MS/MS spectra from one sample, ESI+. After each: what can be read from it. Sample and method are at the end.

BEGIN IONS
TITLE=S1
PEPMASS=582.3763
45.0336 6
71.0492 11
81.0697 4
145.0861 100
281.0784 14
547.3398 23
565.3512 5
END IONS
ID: Ion formula probably C28H57NO9P+. Confidence 0.66.
Peaks:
- m/z 565.3512 C28H54O9P+ loss of NH3
- m/z 547.3398 C28H52O8P+ loss of H2O + NH3
- m/z 281.0784 C10H18O7P+
- m/z 145.0861 C7H13O3+
- m/z 81.0697 C6H9+
- m/z 71.0492 C4H7O+
- m/z 45.0336 C2H5O+

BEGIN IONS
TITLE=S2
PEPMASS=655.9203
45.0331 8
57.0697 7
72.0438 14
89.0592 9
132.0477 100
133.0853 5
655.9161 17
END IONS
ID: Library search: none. No formula scored well. Small ions: 57.0697 C4H9+, 45.0331 C2H5O+.

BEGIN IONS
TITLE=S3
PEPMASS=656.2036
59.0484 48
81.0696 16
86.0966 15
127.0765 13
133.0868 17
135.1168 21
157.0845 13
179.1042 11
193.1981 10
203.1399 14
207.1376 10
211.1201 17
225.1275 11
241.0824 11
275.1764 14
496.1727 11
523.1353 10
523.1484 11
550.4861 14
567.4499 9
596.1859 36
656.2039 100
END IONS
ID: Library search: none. No formula scored well. Small ions: 135.1168 C10H15+, 86.0966 C5H12N+, 81.0696 C6H9+. Often a marker: 86.0966 (leucine or isoleucine immonium); isomers are possible.

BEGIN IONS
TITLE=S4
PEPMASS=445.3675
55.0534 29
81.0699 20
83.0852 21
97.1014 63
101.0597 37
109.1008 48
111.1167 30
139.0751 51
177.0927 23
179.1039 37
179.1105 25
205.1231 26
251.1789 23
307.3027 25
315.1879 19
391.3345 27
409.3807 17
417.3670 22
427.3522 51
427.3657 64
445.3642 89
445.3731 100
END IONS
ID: Ion formula probably C29H49O3+.
